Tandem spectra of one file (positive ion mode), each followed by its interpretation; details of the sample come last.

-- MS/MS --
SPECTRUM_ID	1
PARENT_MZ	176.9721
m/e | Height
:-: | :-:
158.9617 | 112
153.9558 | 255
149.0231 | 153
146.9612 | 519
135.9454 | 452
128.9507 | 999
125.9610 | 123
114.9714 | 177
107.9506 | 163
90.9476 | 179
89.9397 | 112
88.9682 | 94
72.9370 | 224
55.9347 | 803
Likely inorganic or metal-containing ion. Retention time: 2.5 min.

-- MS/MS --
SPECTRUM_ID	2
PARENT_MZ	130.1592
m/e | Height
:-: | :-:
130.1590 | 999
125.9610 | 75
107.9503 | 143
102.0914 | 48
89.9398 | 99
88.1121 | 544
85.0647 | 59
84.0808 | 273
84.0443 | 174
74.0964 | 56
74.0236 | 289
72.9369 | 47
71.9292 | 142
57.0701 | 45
Tentative composition C8H20N+. Retention time: 2.5 min.

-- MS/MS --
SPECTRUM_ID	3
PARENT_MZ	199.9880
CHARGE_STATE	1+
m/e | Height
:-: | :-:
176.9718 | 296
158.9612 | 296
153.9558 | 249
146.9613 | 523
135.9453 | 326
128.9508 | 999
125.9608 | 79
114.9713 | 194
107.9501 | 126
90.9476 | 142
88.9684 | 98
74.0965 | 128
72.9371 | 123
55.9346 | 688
Likely inorganic or metal-containing ion. Retention time: 2.5 min.

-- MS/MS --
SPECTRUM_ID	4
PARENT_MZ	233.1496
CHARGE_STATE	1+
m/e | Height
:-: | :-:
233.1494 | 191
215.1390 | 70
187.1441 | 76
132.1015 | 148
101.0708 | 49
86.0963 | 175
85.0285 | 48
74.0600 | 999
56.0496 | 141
C10H21N2O4+; most likely C10H20N2O4 as [M+H]+. No structure assigned. Likely class: Carboxylic acids and derivatives. Retention time: 2.5 min.
Ranked candidates for C10H20N2O4 [M+H]+: Threonylleucine, CC(C)CC(NC(=O)C(N)C(C)O)C(=O)O (0.30) | Thr-Ile, CCC(C)C(NC(=O)C(N)C(C)O)C(=O)O (0.10) | not listed (0.60)
Annotated peaks: 56.0496 = C3H6N+ | 74.0600 = C3H8NO+ | 85.0285 = C4H5O2+ | 86.0963 = C5H12N+ | 101.0708 = C4H9N2O+ | 132.1015 = C6H14NO2+ | 187.1441 = C9H19N2O2+ (loss of CH2O2) | 215.1390 = C10H19N2O3+ (loss of H2O) | 233.1494 = C10H21N2O4+ (precursor)

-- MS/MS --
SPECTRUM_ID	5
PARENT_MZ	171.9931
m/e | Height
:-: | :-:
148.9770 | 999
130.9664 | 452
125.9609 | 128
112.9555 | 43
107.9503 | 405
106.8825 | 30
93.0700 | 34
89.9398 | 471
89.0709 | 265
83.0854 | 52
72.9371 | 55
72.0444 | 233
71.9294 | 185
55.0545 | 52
Likely inorganic or metal-containing ion. Retention time: 2.5 min.

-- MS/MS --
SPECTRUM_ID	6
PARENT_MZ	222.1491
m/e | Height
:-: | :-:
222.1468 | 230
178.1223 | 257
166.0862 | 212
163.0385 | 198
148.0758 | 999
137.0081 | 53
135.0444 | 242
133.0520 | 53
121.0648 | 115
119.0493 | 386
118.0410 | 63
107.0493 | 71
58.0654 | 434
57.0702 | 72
[M+H-H2O]+ of C13H21NO3; best candidate, uncertain: Salbutamol, CC(C)(C)NCC(O)c1ccc(O)c(CO)c1. Likely class: Benzene and substituted derivatives. Retention time: 2.5 min.
Ranked candidates for C13H21NO3 [M+H-H2O]+: Salbutamol, CC(C)(C)NCC(O)c1ccc(O)c(CO)c1 (0.56) | CC(C)(C)NCC(O)c1cccc(CO)c1O (0.08) | CC(C)(C)NCC(O)c1cccc(O)c1CO (0.05) | not listed (0.31)
Annotated peaks: 57.0702 = C4H9+ | 58.0654 = C3H8N+ | 107.0493 = C7H7O+ | 119.0493 = C8H7O+ | 121.0648 = C8H9O+ | 135.0444 = C8H7O2+ (loss of C5H13N) | 148.0758 = C9H10NO+ (loss of C4H10O) | 166.0862 = C9H12NO2+ (loss of C4H8) | 178.1223 = C11H16NO+ (loss of C2H4O) | 222.1468 = C13H20NO2+ (precursor)

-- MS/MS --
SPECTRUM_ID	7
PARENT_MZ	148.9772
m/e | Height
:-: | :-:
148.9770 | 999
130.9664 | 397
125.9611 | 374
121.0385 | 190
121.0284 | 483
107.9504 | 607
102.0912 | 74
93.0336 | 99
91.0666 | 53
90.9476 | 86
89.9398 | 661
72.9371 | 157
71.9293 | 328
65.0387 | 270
Likely inorganic or metal-containing ion. Retention time: 2.5 min.

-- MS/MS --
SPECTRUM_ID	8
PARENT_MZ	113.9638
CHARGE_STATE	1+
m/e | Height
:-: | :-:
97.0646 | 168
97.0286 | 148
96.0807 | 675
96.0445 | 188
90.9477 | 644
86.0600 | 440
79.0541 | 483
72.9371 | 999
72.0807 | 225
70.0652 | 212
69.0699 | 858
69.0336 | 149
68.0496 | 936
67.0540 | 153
Probably not a sample metabolite as such: iron adduct ion, FeC2H4NO+. Retention time: 2.6 min.

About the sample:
Source: Homo sapiens
Mass spectrometer: Q Exactive
Clinical group: cystic fibrosis
Treatment: before Trikafta
Data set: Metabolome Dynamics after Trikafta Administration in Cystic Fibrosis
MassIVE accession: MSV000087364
